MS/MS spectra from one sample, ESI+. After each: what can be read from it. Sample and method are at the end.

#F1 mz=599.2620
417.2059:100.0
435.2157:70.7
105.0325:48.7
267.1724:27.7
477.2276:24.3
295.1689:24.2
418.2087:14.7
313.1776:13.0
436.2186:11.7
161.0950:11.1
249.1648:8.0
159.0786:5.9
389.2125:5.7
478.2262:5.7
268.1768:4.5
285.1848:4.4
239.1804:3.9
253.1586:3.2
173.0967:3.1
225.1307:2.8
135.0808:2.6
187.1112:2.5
The ion is C36H39O8+. Another ion of the same compound would help confirm this. tR 9.2 min.

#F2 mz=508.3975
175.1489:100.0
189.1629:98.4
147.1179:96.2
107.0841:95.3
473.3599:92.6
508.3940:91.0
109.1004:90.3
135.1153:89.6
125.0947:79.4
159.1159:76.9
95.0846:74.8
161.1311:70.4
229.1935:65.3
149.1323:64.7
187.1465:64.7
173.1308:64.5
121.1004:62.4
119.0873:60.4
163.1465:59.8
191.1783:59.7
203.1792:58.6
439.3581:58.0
The ion is C30H54NO5+. tR 9.0 min.
Annotated peaks: 95.0846 C7H11+; 107.0841 C8H11+; 109.1004 C8H13+; 125.0947 C8H13O+; 159.1159 C12H15+; 163.1465 C12H19+; 173.1308 C13H17+; 187.1465 C14H19+; 189.1629 C14H21+; 191.1783 C14H23+; 229.1935 C17H25+; 473.3599 C30H49O4+ (H2O + NH3 lost); 508.3940 precursor

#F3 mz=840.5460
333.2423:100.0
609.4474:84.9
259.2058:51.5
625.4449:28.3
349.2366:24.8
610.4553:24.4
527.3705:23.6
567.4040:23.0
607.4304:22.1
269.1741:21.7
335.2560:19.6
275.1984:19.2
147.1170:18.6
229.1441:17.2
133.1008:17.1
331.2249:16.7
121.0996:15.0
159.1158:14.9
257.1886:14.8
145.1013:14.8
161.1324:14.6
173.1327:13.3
Fragments with one fitting formula: 159.1158 C12H15+. tR 9.2 min.

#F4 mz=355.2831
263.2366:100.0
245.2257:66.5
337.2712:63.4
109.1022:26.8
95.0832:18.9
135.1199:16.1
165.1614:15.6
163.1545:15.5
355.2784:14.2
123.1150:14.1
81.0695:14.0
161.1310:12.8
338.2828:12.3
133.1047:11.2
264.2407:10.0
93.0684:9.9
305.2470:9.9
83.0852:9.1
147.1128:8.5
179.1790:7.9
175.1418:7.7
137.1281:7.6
Best ion formula, uncertain: C21H39O4+. Another ion of the same compound would help confirm this. tR 8.9 min.

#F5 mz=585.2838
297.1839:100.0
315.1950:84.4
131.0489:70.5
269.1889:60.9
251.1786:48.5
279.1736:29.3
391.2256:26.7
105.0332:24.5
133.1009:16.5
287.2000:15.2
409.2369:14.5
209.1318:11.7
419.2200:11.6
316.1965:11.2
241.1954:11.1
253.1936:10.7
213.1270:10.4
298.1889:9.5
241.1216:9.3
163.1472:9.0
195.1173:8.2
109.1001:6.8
Ion C36H41O7+, likely [M+H]+ of C36H40O7; structure open. Class: Prenol lipids. tR 9.0 min.
Annotated peaks: 105.0332 C7H5O+; 109.1001 C8H13+; 131.0489 C9H7O+; 163.1472 C12H19+; 209.1318 C16H17+; 213.1270 C15H17O+; 241.1216 C16H17O2+; 251.1786 C19H23+; 253.1936 C19H25+; 269.1889 C19H25O+; 279.1736 C20H23O+; 287.2000 C19H27O2+; 297.1839 C20H25O2+; 391.2256 C26H31O3+; 419.2200 C27H31O4+

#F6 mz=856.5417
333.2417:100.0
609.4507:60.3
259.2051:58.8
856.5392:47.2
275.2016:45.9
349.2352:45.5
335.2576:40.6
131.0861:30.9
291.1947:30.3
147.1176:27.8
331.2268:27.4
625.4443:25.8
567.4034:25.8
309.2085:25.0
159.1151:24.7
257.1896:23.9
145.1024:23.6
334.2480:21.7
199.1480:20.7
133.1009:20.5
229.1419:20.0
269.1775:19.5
Fragments with one fitting formula: 159.1151 C12H15+. tR 9.2 min.

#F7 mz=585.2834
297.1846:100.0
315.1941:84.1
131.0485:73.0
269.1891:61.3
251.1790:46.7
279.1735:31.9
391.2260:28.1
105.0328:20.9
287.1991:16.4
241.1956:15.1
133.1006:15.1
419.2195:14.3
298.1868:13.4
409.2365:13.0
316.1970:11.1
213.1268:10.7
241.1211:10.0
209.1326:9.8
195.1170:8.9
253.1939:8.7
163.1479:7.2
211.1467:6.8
Ion C36H41O7+, likely [M+H]+ of C36H40O7; structure open. tR 9.0 min.
Annotated peaks: 105.0328 C7H5O+; 131.0485 C9H7O+; 211.1467 C16H19+; 213.1268 C15H17O+; 241.1211 C16H17O2+; 253.1939 C19H25+; 269.1891 C19H25O+; 279.1735 C20H23O+; 287.1991 C19H27O2+; 315.1941 C20H27O3+; 391.2260 C26H31O3+; 419.2195 C27H31O4+

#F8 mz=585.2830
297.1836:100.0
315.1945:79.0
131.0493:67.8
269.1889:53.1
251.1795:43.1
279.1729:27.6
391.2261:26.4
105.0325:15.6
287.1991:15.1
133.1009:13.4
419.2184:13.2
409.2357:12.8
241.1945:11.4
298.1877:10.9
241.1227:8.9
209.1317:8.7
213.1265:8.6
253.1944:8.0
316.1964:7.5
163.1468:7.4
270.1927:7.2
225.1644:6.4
Ion C36H41O7+, likely [M+H]+ of C36H40O7; structure open. tR 9.0 min.
Annotated peaks: 105.0325 C7H5O+; 163.1468 C12H19+; 209.1317 C16H17+; 213.1265 C15H17O+; 241.1945 C18H25+; 253.1944 C19H25+; 269.1889 C19H25O+; 279.1729 C20H23O+; 287.1991 C19H27O2+; 297.1836 C20H25O2+; 315.1945 C20H27O3+; 409.2357 C26H33O4+; 419.2184 C27H31O4+

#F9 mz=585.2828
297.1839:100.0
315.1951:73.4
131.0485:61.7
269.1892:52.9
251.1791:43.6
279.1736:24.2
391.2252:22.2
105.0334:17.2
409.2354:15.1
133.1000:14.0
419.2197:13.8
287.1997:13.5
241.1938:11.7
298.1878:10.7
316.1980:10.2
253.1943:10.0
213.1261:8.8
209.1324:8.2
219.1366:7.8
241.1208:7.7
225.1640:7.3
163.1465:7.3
Ion C36H41O7+, likely [M+H]+ of C36H40O7; structure open. tR 9.0 min.
Annotated peaks: 105.0334 C7H5O+; 131.0485 C9H7O+; 163.1465 C12H19+; 213.1261 C15H17O+; 219.1366 C14H19O2+; 241.1208 C16H17O2+; 241.1938 C18H25+; 253.1943 C19H25+; 269.1892 C19H25O+; 279.1736 C20H23O+; 287.1997 C19H27O2+; 297.1839 C20H25O2+; 391.2252 C26H31O3+; 409.2354 C26H33O4+; 419.2197 C27H31O4+

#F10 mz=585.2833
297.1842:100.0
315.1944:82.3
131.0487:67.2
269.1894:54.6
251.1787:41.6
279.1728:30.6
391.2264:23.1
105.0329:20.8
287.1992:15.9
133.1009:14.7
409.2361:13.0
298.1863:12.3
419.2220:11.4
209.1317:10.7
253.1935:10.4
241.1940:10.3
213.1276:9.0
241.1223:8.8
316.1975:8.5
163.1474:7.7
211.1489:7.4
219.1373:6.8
Ion C36H41O7+, likely [M+H]+ of C36H40O7; structure open. Class: Prenol lipids. tR 9.0 min.
Annotated peaks: 105.0329 C7H5O+; 131.0487 C9H7O+; 163.1474 C12H19+; 209.1317 C16H17+; 219.1373 C14H19O2+; 241.1940 C18H25+; 251.1787 C19H23+; 253.1935 C19H25+; 269.1894 C19H25O+; 279.1728 C20H23O+; 287.1992 C19H27O2+; 297.1842 C20H25O2+; 315.1944 C20H27O3+; 409.2361 C26H33O4+

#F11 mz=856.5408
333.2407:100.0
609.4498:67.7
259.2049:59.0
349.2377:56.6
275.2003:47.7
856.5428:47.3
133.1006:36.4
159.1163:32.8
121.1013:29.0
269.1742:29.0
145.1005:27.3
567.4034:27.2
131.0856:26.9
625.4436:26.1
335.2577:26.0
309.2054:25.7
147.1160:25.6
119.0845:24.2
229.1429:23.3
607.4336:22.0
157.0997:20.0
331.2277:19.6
Fragments with one fitting formula: 159.1163 C12H15+, 157.0997 C12H13+, 145.1005 C11H13+, 119.0845 C9H11+. tR 9.2 min.

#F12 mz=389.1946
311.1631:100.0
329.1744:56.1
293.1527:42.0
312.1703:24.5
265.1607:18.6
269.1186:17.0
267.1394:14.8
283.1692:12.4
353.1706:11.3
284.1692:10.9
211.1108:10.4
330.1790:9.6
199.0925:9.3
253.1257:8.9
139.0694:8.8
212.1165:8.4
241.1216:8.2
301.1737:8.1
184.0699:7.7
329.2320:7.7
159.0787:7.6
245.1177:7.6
Best ion formula, uncertain: C22H29O6+. This spectrum alone may not be enough to confirm it. tR 8.9 min.
Annotated peaks: 159.0787 C11H11O+; 211.1108 C15H15O+; 241.1216 C16H17O2+; 293.1527 C20H21O2+ (C2H8O4 lost); 311.1631 C20H23O3+ (C2H6O3 lost); 312.1703 C20H24O3+•; 353.1706 C22H25O4+ (2 H2O lost)

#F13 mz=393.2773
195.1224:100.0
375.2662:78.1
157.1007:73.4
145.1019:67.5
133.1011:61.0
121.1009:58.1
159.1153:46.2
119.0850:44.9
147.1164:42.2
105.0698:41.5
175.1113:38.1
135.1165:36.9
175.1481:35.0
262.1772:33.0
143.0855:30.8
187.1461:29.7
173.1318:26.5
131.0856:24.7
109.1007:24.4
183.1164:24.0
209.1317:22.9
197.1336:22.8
Ion C27H37O2+, likely [M+H]+ of C27H36O2; structure open. Class: Prenol lipids. tR 9.3 min.
Annotated peaks: 105.0698 C8H9+; 109.1007 C8H13+; 119.0850 C9H11+; 157.1007 C12H13+; 159.1153 C12H15+; 173.1318 C13H17+; 175.1113 C12H15O+; 183.1164 C14H15+; 187.1461 C14H19+; 209.1317 C16H17+; 375.2662 C27H35O+ (H2O lost)
Possible structures for C27H36O2 [M+H]+ (probability): 3-hydroxy-10'-apo-alpha-carotenal, CC(C=CC=O)=CC=CC=C(C)C=CC=C(C)C=CC1C(C)=CC(O)CC1(C)C 19%; none of these 81%

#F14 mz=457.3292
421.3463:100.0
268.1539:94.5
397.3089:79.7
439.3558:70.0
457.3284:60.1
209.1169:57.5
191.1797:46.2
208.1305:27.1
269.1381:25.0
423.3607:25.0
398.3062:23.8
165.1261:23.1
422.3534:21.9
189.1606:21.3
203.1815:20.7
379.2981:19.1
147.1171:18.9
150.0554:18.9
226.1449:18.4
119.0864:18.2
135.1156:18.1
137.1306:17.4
Best ion formula, uncertain: C29H45O4+. tR 9.0 min.

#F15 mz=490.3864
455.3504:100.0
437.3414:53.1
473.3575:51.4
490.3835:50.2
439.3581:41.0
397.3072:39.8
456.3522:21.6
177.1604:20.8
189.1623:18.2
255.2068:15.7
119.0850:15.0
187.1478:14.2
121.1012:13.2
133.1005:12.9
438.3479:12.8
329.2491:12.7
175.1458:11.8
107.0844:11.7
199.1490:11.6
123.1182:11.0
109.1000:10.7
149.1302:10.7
Ion C30H52NO4+, likely [M+NH4]+ of C30H48O4; structure open. A better scan would help confirm this. tR 8.9 min.
Annotated peaks: 107.0844 C8H11+; 109.1000 C8H13+; 119.0850 C9H11+; 175.1458 C13H19+; 189.1623 C14H21+; 397.3072 C27H41O2+ (C3H11NO2 lost); 438.3479 C30H46O2+•; 455.3504 C30H47O3+ (H2O + NH3 lost); 473.3575 C30H49O4+ (NH3 lost); 490.3835 precursor

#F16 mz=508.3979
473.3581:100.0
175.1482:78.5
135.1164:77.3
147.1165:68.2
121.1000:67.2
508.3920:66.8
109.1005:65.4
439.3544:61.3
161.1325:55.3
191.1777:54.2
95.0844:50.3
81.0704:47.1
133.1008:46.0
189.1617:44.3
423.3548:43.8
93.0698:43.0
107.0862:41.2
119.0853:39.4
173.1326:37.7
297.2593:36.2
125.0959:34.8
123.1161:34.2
Neutral losses: H2O + NH3 to 473.3581. Fragments with one fitting formula: 125.0959 C8H13O+, 123.1161 C9H15+, 119.0853 C9H11+, 109.1005 C8H13+, 95.0844 C7H11+, 93.0698 C7H9+. tR 9.1 min.

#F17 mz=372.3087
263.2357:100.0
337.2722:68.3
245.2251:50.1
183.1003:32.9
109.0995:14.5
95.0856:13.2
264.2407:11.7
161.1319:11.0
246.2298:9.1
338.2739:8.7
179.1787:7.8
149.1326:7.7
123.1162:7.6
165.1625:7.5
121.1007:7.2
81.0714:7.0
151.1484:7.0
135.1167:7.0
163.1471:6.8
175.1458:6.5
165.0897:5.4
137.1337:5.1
Ion C21H42NO4+, likely [M+NH4]+ of C21H38O4; structure open. tR 9.0 min.
Annotated peaks: 95.0856 C7H11+; 109.0995 C8H13+; 123.1162 C9H15+; 163.1471 C12H19+; 165.0897 C10H13O2+; 165.1625 C12H21+; 175.1458 C13H19+; 179.1787 C13H23+; 183.1003 C10H15O3+; 245.2251 C18H29+; 263.2357 C18H31O+; 337.2722 C21H37O3+ (H2O + NH3 lost)

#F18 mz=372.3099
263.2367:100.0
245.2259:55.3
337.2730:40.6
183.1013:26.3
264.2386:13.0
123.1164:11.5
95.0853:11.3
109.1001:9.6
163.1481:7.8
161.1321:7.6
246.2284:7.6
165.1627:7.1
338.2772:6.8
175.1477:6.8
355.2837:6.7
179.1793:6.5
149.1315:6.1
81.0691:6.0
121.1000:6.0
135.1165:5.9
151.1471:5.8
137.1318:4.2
The ion is C21H42NO4+. tR 9.2 min.

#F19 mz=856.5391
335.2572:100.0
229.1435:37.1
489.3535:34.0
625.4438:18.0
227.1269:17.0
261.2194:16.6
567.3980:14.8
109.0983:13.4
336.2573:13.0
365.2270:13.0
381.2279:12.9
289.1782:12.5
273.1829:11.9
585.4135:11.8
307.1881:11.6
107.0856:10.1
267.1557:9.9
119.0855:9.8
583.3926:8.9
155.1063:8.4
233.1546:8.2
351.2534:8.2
Fragments with one fitting formula: 155.1063 C9H15O2+, 119.0855 C9H11+, 107.0856 C8H11+. tR 8.9 min.

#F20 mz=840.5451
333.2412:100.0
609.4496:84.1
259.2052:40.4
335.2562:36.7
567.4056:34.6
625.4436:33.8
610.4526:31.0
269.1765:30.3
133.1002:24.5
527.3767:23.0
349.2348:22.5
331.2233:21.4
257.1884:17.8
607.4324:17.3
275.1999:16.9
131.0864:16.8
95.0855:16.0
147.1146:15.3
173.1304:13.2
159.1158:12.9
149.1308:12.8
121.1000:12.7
Fragments with one fitting formula: 173.1304 C13H17+, 159.1158 C12H15+, 95.0855 C7H11+. tR 9.1 min.

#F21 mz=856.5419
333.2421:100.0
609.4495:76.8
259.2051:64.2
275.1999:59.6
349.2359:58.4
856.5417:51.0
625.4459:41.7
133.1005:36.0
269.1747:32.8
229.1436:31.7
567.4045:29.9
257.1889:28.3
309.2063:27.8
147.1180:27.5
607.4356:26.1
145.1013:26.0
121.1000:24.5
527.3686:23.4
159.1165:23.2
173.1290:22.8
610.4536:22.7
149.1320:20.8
Unknown. tR 9.3 min.

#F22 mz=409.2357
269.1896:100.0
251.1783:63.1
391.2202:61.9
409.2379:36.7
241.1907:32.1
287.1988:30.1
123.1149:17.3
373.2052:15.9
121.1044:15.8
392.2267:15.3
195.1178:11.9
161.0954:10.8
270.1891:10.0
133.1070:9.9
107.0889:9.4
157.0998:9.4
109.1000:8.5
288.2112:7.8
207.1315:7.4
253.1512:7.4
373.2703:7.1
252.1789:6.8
Best ion formula, uncertain: C26H33O4+. tR 9.1 min.

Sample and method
Organism: Euphorbia lagascae
Instrument: maXis
Material: whole plant, pooled specimens
Setting: botanical garden greenhouse
Extract: ethyl acetate then acetonitrile
Method: LC-MS/MS reverse phase C18, ESI positive, qTOF maXis II
Dataset: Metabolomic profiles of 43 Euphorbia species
Keywords: Euphorbia, LC-MS
